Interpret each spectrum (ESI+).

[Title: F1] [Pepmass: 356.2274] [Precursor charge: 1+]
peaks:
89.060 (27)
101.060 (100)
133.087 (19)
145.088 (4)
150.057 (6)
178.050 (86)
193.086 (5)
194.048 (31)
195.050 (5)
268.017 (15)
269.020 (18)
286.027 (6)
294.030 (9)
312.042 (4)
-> Tentative composition C15H34NO8+. This scan alone may not settle the call. Elutes at 120 s.

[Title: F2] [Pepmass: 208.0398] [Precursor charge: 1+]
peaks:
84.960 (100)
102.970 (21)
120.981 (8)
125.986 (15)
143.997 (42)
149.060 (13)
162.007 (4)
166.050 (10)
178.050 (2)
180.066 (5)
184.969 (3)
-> Probably not a sample metabolite as such: calcium adduct ion, CaC7H10N3O2+. Elutes at 114 s.

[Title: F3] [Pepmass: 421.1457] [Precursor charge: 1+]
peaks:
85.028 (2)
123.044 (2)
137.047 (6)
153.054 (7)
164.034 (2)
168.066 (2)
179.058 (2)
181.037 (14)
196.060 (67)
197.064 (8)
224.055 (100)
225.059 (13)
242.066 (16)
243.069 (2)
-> Main product ions: 242.066 C10H12NO6+, 224.055 C10H10NO5+, 196.060 C9H10NO4+. Likely COc1ccc2c(c1OC)OC(OC1OC(CO)C(O)C(O)C1O)C(=O)N2O or a close isomer (C16H21NO11, [M+NH4]+). Elutes at 121 s.
Ranked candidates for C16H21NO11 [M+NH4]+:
  COc1ccc2c(c1OC)OC(OC1OC(CO)C(O)C(O)C1O)C(=O)N2O 0.72
  other 0.28

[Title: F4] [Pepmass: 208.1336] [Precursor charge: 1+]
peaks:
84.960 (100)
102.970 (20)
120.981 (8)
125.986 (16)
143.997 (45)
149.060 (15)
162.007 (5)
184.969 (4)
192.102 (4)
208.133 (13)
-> Neutral losses: C3H9N to 149.060. Tentative composition C12H18NO2+. Much of the strong signal is not assigned to this ion. Elutes at 110 s.

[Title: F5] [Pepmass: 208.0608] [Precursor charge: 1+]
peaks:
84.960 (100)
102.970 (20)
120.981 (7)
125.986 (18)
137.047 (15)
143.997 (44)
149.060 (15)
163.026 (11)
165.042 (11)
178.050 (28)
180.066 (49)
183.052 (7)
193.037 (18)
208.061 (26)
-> Probably not a sample metabolite as such: calcium adduct ion, CaC4H14N3O4+. Elutes at 116 s.

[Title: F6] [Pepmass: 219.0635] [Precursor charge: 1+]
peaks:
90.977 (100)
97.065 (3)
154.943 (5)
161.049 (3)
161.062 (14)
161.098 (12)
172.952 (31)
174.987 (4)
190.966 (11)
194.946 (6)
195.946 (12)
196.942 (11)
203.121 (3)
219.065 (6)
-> Ion formula C10H12NaO4+; adduct and structure open. This ion alone may not settle the call. Much of the strong signal is not assigned to this ion. Elutes at 110 s.

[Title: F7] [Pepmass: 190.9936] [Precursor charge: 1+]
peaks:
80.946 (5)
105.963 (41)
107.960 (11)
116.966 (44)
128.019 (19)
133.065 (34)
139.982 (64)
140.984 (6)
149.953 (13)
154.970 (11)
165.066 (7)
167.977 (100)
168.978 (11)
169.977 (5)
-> Reads as inorganic or metal-containing ion. Elutes at 123 s.

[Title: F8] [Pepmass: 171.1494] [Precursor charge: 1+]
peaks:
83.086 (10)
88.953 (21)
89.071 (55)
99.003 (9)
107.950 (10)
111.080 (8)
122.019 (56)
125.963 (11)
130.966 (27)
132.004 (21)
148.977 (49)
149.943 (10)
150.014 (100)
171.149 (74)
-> Tentative composition C9H19N2O+. The call may need more than this one scan. Much of the strong signal is not assigned to this ion. Elutes at 122 s.

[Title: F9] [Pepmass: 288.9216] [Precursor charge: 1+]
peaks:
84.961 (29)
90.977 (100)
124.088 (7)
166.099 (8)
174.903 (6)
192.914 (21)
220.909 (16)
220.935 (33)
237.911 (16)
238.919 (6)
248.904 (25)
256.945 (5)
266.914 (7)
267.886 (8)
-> Reads as inorganic or metal-containing ion. Elutes at 115 s.

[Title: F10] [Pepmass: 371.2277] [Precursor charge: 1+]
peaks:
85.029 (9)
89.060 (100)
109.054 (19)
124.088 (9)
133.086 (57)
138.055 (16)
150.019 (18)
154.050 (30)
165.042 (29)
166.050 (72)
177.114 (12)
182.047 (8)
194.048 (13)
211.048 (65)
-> Tentative composition C16H35O9+. This ion alone may not settle the call. Much of the strong signal is not assigned to this ion. Elutes at 119 s.

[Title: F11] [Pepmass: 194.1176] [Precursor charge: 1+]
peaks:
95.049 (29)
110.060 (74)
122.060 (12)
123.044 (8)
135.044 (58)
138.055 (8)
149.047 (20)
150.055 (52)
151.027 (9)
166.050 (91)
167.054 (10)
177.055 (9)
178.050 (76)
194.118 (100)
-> Neutral losses: C3H9N to 135.044. Fragments: 150.055 C8H8NO2+, 135.044 C8H7O2+, 110.060 C6H8NO+. Tentative composition C11H16NO2+. Elutes at 118 s.

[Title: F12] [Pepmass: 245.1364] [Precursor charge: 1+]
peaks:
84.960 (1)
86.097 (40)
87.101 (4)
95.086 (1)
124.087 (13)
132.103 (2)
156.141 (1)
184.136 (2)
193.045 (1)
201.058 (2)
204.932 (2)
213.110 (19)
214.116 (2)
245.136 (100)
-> Neutral losses: CH4O to 213.110. Low-mass fragments fit 86.097 C5H12N+. Commonly read as 86.097 (leucine or isoleucine immonium), though other structures fit. No formula scored well. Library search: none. Elutes at 115 s.

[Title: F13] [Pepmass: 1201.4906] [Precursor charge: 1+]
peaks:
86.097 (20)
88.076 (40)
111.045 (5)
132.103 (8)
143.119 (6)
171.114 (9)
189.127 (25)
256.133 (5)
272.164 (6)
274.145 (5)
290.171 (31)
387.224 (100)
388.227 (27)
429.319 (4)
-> Low-mass fragments fit 132.103 C6H14NO2+, 88.076 C4H10NO+, 86.097 C5H12N+. Commonly read as 86.097 (leucine or isoleucine immonium), though other structures fit. No formula scored well. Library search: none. Elutes at 119 s.

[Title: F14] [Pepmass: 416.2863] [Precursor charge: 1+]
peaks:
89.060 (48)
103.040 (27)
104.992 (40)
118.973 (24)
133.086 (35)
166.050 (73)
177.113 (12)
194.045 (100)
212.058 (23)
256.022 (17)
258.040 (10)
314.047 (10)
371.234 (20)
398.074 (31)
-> Tentative composition C18H42NO9+. This scan alone may not settle the call. Elutes at 119 s.

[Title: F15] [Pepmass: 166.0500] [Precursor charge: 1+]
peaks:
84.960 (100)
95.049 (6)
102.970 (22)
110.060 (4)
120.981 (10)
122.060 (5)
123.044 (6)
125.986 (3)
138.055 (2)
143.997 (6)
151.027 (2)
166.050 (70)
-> Tentative composition C8H8NO3+. May be an in-source fragment. Much of the strong signal is not assigned to this ion. Elutes at 118 s.

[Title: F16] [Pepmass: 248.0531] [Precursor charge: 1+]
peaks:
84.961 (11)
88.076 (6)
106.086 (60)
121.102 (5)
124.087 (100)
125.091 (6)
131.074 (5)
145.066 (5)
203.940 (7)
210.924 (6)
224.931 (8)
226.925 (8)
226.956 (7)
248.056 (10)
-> Ion formula C10H11NNaO5+; adduct and structure open. This ion alone may not settle the call. Much of the strong signal is not assigned to this ion. Elutes at 114 s.

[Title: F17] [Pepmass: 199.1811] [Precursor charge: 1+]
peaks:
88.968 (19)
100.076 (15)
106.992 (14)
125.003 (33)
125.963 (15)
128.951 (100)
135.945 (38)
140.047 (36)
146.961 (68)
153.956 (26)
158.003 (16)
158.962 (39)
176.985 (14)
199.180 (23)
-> Tentative composition C11H23N2O+. The call may need more than this one scan. Much of the strong signal is not assigned to this ion. Elutes at 114 s.

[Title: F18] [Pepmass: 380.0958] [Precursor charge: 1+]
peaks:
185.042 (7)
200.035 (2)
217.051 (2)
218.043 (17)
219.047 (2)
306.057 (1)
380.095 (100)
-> Neutral losses: C6H10O5 to 218.043. Likely HMBOA + O-Hex, COc1ccc2c(c1)OC(OC1OC(CO)C(O)C(O)C1O)C(=O)N2 or a close isomer (C15H19NO9, [M+Na]+). Elutes at 117 s.
Ranked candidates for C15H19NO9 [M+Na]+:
  HMBOA + O-Hex, COc1ccc2c(c1)OC(OC1OC(CO)C(O)C(O)C1O)C(=O)N2 0.70
  cyclo-dopa 5-O-glucoside, O=C(O)C1Cc2cc(OC3OC(CO)C(O)C(O)C3O)c(O)cc2N1 0.08
  O=C1Nc2ccc(CO)cc2OC1OC1OC(CO)C(O)C(O)C1O 0.03
  other 0.19

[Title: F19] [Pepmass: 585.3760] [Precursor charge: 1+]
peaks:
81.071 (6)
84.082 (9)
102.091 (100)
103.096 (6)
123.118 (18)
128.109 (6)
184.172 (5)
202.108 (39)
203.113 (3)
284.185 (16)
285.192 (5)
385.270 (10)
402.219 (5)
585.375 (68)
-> Peaks explained: 202.108 C9H16NO4+, 102.091 C5H12NO+. Tentative composition C30H53N2O9+. Elutes at 114 s.
Ranked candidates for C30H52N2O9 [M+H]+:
  CC1(C)CC(OC(=O)CCC(=O)OC2CC(C)(C)N(CCOC(=O)CCC(=O)O)C(C)(C)C2)CC(C)(C)N1CCO (in silico) 0.10
  other 0.90

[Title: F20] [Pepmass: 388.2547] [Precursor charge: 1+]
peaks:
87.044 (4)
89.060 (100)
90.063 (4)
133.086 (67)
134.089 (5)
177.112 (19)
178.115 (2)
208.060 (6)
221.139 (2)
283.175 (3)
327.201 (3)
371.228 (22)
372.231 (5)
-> Neutral losses: NH3 to 371.228. Fragment formulas: 371.228 C16H35O9+, 177.112 C8H17O4+, 133.086 C6H13O3+, 89.060 C4H9O2+. Likely Octaethylene glycol, OCCOCCOCCOCCOCCOCCOCCOCCO (C16H34O9, [M+NH4]+). Elutes at 117 s.
Ranked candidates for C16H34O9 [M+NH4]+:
  Octaethylene glycol, OCCOCCOCCOCCOCCOCCOCCOCCO 0.90
  other 0.10

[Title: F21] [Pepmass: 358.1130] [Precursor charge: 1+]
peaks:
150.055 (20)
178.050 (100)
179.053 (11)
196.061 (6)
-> Neutral losses: C6H12O6 to 178.050. Likely HMBOA + O-Hex, COc1ccc2c(c1)OC(OC1OC(CO)C(O)C(O)C1O)C(=O)N2 or a close isomer (C15H19NO9, [M+H]+). Elutes at 118 s.
Ranked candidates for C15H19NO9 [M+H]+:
  HMBOA + O-Hex, COc1ccc2c(c1)OC(OC1OC(CO)C(O)C(O)C1O)C(=O)N2 0.75
  COc1ccc2c(c1)OC(C1OC(CO)C(O)C(O)C1O)C(=O)N2O 0.03
  other 0.22

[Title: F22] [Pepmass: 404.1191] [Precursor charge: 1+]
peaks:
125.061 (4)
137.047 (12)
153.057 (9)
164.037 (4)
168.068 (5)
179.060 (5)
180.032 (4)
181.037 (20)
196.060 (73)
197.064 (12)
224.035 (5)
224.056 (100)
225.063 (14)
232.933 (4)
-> Neutral losses: C6H12O6 to 224.056. Fragments: 224.056 C10H10NO5+, 196.060 C9H10NO4+. [M+H]+ of C16H21NO11; a weak lead is COc1ccc2c(c1OC)OC(OC1OC(CO)C(O)C(O)C1O)C(=O)N2O or something close to it. Elutes at 122 s.
Ranked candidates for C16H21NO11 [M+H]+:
  COc1ccc2c(c1OC)OC(OC1OC(CO)C(O)C(O)C1O)C(=O)N2O 0.58
  COc1cc2c(cc1OC)N(O)C(=O)C(OC1OC(CO)C(O)C(O)C1O)O2 (in silico) 0.03
  other 0.39

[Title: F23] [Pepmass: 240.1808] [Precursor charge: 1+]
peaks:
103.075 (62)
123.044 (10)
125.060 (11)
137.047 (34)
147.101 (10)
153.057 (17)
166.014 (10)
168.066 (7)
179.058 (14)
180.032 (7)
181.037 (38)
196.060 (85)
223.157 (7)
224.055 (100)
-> Assigned ions: 147.101 C7H15O3+, 125.060 C7H9O2+, 103.075 C5H11O2+. Ion formula C10H26NO5+; adduct and structure open. Much of the strong signal is not assigned to this ion. Elutes at 123 s.

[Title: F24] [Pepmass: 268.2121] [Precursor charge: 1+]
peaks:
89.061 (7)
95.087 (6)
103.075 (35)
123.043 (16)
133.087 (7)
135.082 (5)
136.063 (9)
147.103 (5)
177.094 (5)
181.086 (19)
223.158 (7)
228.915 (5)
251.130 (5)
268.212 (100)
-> Main product ions: 103.075 C5H11O2+, 89.061 C4H9O2+. Tentative composition C12H30NO5+. Elutes at 115 s.

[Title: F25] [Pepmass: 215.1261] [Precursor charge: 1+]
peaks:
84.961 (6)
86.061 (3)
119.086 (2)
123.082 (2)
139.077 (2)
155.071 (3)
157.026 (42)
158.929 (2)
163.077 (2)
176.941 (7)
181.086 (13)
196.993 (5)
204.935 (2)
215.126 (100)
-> Tentative composition C9H20NaO4+. This ion alone may not settle the call. Elutes at 112 s.

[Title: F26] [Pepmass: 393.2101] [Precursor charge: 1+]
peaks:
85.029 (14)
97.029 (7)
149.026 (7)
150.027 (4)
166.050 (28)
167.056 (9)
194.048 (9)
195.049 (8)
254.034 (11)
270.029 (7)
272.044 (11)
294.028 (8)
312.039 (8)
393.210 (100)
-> Tentative composition C16H34NaO9+. This ion alone may not settle the call. Elutes at 118 s.

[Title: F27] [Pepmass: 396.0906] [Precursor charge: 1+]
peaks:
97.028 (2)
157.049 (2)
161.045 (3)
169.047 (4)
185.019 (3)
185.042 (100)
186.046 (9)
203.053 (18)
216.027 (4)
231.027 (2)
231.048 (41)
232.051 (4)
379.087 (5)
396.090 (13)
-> Assigned ions: 231.048 C7H12NaO7+, 216.027 C9H7NNaO4+, 203.053 C6H12NaO6+, 185.042 C6H10NaO5+. Likely DIMBOA + O-Hex, COc1ccc2c(c1)OC(OC1OC(CO)C(O)C(O)C1O)C(=O)N2O or a close isomer (C15H19NO10, [M+Na]+). Elutes at 120 s.
Ranked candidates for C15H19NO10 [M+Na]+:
  DIMBOA + O-Hex, COc1ccc2c(c1)OC(OC1OC(CO)C(O)C(O)C1O)C(=O)N2O 0.85
  other 0.15

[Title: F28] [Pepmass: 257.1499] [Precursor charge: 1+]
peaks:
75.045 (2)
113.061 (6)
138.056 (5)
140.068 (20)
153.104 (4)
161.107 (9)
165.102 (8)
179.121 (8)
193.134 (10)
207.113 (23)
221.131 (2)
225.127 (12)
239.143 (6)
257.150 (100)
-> Neutral losses: CH2O2 + H2O to 193.134. Low-mass fragments fit 75.045 C3H7O2+. No formula scored well. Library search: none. Elutes at 112 s.

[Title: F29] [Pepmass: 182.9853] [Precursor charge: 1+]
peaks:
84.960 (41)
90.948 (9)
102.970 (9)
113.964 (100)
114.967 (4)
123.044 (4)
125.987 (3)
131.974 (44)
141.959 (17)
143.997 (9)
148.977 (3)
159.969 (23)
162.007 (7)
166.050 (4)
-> Reads as inorganic or metal-containing ion. Elutes at 122 s.

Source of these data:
Organism: Zea mays
Instrument: Q-Exactive
Preparation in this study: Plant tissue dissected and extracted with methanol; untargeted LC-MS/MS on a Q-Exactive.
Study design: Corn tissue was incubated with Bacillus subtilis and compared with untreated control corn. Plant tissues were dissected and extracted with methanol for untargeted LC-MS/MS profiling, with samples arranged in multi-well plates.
Treatment: untreated control
Material: corn plant tissue
Extract: methanol
Project: Corn-Bacillus Interaction V
